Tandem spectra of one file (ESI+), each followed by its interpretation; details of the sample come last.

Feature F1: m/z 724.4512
85.1013   17% [C6H13+]
87.0441   6% [C4H7O2+]
89.0598   100% [C4H9O2+]
95.0856   4% [C7H11+]
97.0650   4% [C6H9O+]
97.1014   3%
109.0650   4%
111.0805   5% [C7H11O+]
117.0909   9% [C6H13O2+]
125.0961   4% [C8H13O+]
131.0704   3%
133.0859   51%
177.1124   23% [C8H17O4+]
177.1267   3%
213.2205   3%
221.1384   4% [C10H21O5+]
257.2470   9% [C16H33O2+]
301.2738   6% [C18H37O3+]
459.2815   5% [C20H43O11+]
627.4693   21% [C32H67O11+]
644.4938   23%
[M+NH4]+ of C32H66O14S; a weak lead is CCCCCCCCCCCCOCCOCCOCCOCCOCCOCCOCCOCCOCCOCCOS(=O)(=O)O or something close to it. Class: Organic sulfuric acids and derivatives. Confidence 0.65. RT 11.6 min.
Candidates for C32H66O14S [M+NH4]+, with the chance of each: CCCCCCCCCCCCOCCOCCOCCOCCOCCOCCOCCOCCOCCOCCOS(=O)(=O)O 0.65; other 0.35

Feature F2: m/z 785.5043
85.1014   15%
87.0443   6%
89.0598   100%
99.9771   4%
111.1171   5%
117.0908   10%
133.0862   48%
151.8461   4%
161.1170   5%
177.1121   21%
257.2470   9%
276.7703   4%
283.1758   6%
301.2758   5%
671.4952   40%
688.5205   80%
By mass alone: 161.1170 C8H17O3+, 117.0908 C6H13O2+, 89.0598 C4H9O2+, 87.0443 C4H7O2+, 85.1014 C6H13+. RT 11.6 min.

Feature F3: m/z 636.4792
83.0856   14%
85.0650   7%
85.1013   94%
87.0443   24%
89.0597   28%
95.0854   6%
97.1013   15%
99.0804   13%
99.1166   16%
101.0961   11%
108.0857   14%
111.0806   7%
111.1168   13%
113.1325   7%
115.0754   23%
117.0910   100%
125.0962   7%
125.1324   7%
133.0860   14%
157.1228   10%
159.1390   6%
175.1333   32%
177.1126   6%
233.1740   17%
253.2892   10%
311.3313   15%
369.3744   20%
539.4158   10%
By mass alone: 157.1228 C9H17O2+, 125.1324 C9H17+, 125.0962 C8H13O+, 117.0910 C6H13O2+, 115.0754 C6H11O2+, 113.1325 C8H17+, 111.1168 C8H15+, 111.0806 C7H11O+, 101.0961 C6H13O+, 99.1166 C7H15+, 99.0804 C6H11O+, 97.1013 C7H13+, 95.0854 C7H11+, 89.0597 C4H9O2+, 87.0443 C4H7O2+, 85.1013 C6H13+, 85.0650 C5H9O+, 83.0856 C6H11+. RT 11.7 min.

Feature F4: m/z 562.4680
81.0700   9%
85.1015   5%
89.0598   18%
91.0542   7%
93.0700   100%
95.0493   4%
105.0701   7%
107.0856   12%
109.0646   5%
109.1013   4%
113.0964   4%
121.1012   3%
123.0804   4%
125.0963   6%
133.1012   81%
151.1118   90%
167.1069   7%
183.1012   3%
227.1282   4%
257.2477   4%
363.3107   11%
Formula candidates: C31H64NO7+ 0.87. If right, neutral C31H60O7, [M+NH4]+. Under C31H64NO7+: fragments: 363.3107 C20H43O5+, 227.1282 C12H19O4+, 167.1069 C10H15O2+, 151.1118 C10H15O+, 125.0963 C8H13O+, 109.0646 C7H9O+, 107.0856 C8H11+, 105.0701 C8H9+, 93.0700 C7H9+, 91.0542 C7H7+, 85.1015 C6H13+, 81.0700 C6H9+. RT 11.7 min.

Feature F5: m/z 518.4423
81.0701   6% [C6H9+]
85.1014   4% [C6H13+]
89.0598   7%
91.0542   7% [C7H7+]
93.0700   100% [C7H9+]
105.0702   6% [C8H9+]
107.0856   10% [C8H11+]
113.0967   4%
125.0964   4%
133.1012   86%
151.1118   93% [C10H15O+]
319.2831   6%
Tentative composition C29H60NO6+. Another ion of the same compound would help confirm this. Confidence 0.78. RT 11.7 min.

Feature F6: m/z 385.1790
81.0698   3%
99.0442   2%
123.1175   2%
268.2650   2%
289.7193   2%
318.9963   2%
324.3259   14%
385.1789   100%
By mass alone: 99.0442 C5H7O2+, 81.0698 C6H9+. RT 11.8 min.

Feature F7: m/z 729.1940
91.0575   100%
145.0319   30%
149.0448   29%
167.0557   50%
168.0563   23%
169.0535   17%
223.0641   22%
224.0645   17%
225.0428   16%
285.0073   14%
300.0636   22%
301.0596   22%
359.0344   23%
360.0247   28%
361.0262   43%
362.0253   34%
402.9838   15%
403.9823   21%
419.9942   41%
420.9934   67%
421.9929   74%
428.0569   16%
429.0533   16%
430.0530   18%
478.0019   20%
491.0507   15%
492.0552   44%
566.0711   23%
By mass alone: 149.0448 C5H9O5+. RT 11.9 min.

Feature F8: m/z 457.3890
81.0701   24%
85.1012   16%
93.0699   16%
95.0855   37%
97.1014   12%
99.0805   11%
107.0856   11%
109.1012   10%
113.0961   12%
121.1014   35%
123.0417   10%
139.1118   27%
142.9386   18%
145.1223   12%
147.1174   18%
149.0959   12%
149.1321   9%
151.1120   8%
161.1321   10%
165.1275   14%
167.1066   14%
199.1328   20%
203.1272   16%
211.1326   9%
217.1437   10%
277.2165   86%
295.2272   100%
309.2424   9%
By mass alone: 165.1275 C11H17O+, 161.1321 C12H17+, 151.1120 C10H15O+, 149.1321 C11H17+, 147.1174 C11H15+, 145.1223 C8H17O2+, 139.1118 C9H15O+, 113.0961 C7H13O+, 109.1012 C8H13+, 107.0856 C8H11+, 99.0805 C6H11O+, 97.1014 C7H13+, 95.0855 C7H11+, 93.0699 C7H9+, 85.1012 C6H13+, 81.0701 C6H9+. Formula candidates: C27H53O5+ 0.35. RT 12.0 min.

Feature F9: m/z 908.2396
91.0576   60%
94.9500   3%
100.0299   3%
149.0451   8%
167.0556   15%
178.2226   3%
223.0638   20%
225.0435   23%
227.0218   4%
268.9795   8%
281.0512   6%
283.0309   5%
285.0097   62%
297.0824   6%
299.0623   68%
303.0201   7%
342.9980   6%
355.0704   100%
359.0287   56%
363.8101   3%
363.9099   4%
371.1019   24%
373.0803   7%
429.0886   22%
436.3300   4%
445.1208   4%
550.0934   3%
Likely siloxane background ion. Confidence 0.95. RT 12.0 min.

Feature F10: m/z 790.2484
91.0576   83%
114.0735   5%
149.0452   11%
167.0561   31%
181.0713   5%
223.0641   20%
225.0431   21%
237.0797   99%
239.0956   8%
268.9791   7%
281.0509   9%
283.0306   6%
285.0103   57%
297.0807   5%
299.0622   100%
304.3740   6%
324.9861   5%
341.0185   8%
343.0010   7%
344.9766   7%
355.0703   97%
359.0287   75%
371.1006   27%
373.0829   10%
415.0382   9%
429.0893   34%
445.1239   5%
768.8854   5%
Likely siloxane background ion. Confidence 0.95. RT 12.1 min.

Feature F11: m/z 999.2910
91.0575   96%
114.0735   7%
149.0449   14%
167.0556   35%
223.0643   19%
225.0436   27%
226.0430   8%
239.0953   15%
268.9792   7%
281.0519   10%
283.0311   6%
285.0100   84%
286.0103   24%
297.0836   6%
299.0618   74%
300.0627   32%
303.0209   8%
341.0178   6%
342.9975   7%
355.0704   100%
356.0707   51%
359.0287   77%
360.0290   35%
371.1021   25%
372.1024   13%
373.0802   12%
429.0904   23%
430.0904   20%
Likely siloxane background ion. Confidence 0.95. RT 12.3 min.

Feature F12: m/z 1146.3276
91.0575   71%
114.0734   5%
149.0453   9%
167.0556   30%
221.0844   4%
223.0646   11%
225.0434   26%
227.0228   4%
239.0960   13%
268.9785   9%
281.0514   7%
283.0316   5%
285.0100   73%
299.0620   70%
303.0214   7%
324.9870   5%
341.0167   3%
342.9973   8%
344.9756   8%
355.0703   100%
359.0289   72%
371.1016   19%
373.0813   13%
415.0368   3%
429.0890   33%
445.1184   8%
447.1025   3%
Likely siloxane background ion. Confidence 0.95. RT 12.5 min.

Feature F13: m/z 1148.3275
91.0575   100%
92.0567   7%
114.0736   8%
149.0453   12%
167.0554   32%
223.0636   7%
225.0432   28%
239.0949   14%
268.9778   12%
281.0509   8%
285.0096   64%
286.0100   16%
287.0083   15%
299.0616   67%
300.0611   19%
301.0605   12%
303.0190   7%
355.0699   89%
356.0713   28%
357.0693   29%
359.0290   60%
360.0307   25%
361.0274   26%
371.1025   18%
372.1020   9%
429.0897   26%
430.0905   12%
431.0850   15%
Likely siloxane background ion. Confidence 0.95. RT 12.6 min.

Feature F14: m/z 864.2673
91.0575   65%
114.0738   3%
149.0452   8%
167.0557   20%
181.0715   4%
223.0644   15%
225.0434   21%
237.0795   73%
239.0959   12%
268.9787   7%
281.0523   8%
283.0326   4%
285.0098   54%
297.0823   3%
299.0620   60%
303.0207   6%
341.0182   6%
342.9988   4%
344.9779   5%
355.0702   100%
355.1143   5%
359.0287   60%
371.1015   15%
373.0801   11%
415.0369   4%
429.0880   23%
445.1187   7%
Likely siloxane background ion. Confidence 0.95. RT 12.8 min.

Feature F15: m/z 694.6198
82.9404   4%
83.0859   9% [C6H11+]
85.1015   100% [C6H13+]
91.8706   8%
97.1015   24% [C7H13+]
99.0447   4% [C5H7O2+]
99.1168   21% [C7H15+]
101.0960   7% [C6H13O+]
111.1170   14% [C8H15+]
113.1326   9% [C8H17+]
115.0746   4% [C6H11O2+]
117.0911   48% [C6H13O2+]
127.1479   6% [C9H19+]
141.1640   7% [C10H21+]
173.1538   6% [C10H21O2+]
175.1330   9% [C9H19O3+]
183.2110   5% [C13H27+]
197.2261   6% [C14H29+]
251.0103   5%
253.2895   10% [C18H37+]
311.3323   15%
369.3739   20% [C24H49O2+]
C39H84NO8+; most likely C39H80O8 as [M+NH4]+. No structure assigned. Class: Organooxygen compounds. Confidence 0.84. RT 12.9 min.
Candidates for C39H80O8 [M+NH4]+, with the chance of each: CCCCCCCCCCCCCCCCCCOCC(C)OCC(C)OCC(C)OCC(C)OCC(C)OCC(C)OCC(C)O (in silico) 0.19; CCCCCCCCCCCCCCCCCCOC(C)COC(C)COC(C)COC(C)COC(C)COC(C)COC(C)CO 0.07; other 0.74

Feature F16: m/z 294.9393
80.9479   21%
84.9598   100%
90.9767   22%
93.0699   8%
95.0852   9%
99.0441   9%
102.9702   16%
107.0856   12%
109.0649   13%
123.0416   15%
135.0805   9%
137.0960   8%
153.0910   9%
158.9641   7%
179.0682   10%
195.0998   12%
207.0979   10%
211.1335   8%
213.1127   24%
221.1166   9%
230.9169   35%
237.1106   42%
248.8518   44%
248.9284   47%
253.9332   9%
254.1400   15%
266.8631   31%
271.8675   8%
Likely inorganic or metal-containing ion. This scan alone may not settle the call. Confidence 0.78. RT 13.1 min.

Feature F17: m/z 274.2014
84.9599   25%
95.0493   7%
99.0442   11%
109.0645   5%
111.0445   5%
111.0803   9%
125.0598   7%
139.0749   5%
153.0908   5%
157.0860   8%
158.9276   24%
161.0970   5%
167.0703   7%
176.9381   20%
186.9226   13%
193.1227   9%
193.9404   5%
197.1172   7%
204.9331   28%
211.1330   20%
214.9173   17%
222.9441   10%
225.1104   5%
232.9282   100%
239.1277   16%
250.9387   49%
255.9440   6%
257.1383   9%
By mass alone: 157.0860 C8H13O3+, 111.0803 C7H11O+, 99.0442 C5H7O2+. RT 14.5 min.

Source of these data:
Source given for the study: environmental samples
Mass spectrometer: Q Exactive
Preparation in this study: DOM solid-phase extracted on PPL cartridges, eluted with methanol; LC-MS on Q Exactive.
Run details: setting: water depth 25 m; extract: PPL solid-phase extraction, methanol; material: seawater dissolved organic matter (PPL extract)
Title: DOM - Patagonia Fjord
